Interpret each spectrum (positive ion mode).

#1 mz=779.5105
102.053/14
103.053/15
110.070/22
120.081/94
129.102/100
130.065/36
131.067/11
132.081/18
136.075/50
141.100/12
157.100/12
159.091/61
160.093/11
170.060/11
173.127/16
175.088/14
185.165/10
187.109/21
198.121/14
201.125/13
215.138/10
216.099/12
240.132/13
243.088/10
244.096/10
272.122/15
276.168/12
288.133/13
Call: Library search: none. No confident formula. Low-mass fragments fit 132.081 C9H10N+, 130.065 C9H8N+. Eluted at 339 s.

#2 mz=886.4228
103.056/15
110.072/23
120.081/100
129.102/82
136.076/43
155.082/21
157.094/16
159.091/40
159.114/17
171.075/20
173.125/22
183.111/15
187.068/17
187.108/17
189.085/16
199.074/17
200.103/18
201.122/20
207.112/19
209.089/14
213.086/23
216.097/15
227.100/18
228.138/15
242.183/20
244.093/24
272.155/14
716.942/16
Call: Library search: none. No confident formula. Low-mass fragments fit 136.076 C8H10NO+. Eluted at 347 s.

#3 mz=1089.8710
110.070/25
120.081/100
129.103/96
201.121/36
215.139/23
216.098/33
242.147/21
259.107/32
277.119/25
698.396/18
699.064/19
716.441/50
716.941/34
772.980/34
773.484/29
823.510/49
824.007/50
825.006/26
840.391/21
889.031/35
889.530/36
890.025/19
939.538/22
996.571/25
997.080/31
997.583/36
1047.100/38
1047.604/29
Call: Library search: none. No confident formula. Eluted at 340 s.

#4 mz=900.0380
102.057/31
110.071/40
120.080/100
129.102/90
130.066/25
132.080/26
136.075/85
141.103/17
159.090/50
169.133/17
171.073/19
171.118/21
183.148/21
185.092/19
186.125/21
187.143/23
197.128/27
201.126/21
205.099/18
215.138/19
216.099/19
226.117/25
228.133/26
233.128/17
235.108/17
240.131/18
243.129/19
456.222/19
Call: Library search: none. No confident formula. Low-mass fragments fit 141.103 C7H13N2O+, 132.080 C9H10N+, 130.066 C9H8N+. Eluted at 348 s.

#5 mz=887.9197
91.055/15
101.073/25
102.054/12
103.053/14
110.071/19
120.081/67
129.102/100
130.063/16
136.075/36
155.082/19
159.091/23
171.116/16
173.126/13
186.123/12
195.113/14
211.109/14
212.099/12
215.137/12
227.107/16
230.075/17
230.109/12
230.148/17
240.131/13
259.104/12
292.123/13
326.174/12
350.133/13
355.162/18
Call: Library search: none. No confident formula. Low-mass fragments fit 171.116 C13H15+, 102.054 C4H8NO2+. Eluted at 340 s.

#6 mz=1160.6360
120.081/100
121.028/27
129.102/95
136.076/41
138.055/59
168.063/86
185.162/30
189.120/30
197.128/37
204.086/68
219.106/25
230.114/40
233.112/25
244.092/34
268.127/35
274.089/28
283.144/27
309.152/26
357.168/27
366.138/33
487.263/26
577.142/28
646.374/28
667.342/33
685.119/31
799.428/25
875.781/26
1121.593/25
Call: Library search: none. No confident formula. Low-mass fragments fit 136.076 C8H10NO+. Eluted at 342 s.

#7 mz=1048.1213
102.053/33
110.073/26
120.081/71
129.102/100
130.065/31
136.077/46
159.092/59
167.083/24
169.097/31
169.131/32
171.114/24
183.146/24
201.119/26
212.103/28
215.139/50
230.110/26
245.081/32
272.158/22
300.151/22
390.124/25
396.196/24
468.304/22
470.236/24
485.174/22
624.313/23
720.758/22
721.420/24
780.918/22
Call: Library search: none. No confident formula. Low-mass fragments fit 130.065 C9H8N+. Eluted at 340 s.

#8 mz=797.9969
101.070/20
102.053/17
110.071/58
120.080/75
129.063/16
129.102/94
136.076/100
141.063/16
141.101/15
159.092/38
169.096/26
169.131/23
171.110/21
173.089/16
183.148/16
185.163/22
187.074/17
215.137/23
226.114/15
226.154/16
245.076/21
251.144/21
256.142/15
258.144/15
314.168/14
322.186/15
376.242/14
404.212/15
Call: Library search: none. No confident formula. Low-mass fragments fit 101.070 C4H9N2O+. Eluted at 345 s.

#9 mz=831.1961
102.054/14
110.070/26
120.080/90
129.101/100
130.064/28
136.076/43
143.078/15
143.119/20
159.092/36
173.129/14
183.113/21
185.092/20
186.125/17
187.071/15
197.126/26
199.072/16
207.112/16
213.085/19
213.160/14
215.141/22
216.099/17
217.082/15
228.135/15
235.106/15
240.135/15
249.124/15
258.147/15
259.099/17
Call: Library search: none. No confident formula. Low-mass fragments fit 143.119 C7H15N2O+, 130.064 C9H8N+, 102.054 C4H8NO2+. Eluted at 347 s.

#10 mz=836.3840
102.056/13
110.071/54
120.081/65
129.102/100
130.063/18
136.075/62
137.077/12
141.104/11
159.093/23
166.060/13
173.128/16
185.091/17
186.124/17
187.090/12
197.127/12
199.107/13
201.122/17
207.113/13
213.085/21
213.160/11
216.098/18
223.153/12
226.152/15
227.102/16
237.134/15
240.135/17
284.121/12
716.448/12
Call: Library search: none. No confident formula. Low-mass fragments fit 102.056 C4H8NO2+. Eluted at 343 s.

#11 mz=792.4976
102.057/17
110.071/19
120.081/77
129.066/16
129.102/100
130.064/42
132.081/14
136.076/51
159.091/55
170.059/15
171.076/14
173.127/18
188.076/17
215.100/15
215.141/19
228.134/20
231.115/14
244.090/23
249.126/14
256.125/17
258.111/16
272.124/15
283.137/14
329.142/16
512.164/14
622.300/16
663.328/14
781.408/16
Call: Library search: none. No confident formula. Low-mass fragments fit 136.076 C8H10NO+, 132.081 C9H10N+, 130.064 C9H8N+. Eluted at 338 s.

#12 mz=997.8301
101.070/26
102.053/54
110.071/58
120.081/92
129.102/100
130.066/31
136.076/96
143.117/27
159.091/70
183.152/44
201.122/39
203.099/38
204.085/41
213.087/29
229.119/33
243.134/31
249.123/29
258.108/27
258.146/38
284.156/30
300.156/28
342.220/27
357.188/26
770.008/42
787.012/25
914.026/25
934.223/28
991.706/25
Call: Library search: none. No confident formula. Low-mass fragments fit 102.053 C4H8NO2+, 101.070 C4H9N2O+. Eluted at 348 s.

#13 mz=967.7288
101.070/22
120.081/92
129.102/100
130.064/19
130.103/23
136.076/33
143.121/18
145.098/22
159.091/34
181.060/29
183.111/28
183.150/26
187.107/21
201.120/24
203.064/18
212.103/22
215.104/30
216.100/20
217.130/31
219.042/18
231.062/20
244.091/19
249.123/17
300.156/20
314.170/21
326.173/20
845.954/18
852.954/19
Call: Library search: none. No confident formula. Low-mass fragments fit 136.076 C8H10NO+, 130.064 C9H8N+, 101.070 C4H9N2O+. Eluted at 341 s.

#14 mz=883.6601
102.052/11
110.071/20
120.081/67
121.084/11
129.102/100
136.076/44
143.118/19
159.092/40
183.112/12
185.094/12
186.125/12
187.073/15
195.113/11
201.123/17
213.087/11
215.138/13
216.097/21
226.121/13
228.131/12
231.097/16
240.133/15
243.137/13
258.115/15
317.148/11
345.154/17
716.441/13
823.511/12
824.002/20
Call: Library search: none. No confident formula. Low-mass fragments fit 143.118 C7H15N2O+. Eluted at 347 s.

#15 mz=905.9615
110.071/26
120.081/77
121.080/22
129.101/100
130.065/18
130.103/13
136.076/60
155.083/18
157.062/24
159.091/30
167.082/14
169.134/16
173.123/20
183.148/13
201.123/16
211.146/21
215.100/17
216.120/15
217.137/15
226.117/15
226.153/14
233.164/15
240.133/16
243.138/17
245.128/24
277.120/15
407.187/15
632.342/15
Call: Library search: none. No confident formula. Low-mass fragments fit 169.134 C9H17N2O+, 136.076 C8H10NO+, 130.065 C9H8N+. Eluted at 346 s.

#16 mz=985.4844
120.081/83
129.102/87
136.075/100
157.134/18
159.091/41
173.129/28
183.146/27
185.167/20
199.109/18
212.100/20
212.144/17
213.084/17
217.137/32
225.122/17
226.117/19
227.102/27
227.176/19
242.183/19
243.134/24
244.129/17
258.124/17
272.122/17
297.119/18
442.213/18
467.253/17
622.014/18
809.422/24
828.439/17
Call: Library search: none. No confident formula. Low-mass fragments fit 157.134 C8H17N2O+. Eluted at 345 s.

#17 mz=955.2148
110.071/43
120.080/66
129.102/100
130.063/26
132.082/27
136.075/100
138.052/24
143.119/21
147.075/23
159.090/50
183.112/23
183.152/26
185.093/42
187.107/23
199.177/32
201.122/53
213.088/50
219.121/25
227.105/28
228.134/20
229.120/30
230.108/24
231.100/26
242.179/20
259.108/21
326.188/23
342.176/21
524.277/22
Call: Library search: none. No confident formula. Low-mass fragments fit 147.075 C5H11N2O3+, 143.119 C7H15N2O+, 132.082 C9H10N+. Eluted at 345 s.

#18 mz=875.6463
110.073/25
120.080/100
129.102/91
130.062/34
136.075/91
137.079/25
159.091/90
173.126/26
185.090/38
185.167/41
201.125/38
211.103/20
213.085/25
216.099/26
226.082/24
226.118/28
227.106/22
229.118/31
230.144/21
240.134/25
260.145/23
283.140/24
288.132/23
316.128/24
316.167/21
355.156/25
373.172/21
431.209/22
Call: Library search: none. No confident formula. Eluted at 340 s.

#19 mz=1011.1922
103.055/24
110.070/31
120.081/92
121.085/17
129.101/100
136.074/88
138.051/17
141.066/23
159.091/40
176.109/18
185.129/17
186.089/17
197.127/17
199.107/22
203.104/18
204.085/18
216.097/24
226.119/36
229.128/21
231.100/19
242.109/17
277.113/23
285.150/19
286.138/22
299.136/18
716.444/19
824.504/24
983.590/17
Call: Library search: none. No confident formula. Low-mass fragments fit 103.055 C8H7+. Eluted at 346 s.

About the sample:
Instrument: maXis
Sample: run type: blank; method: aqueous extract, maXis
Study: Human dataset
Tags: Human, Gastrointestinal tract
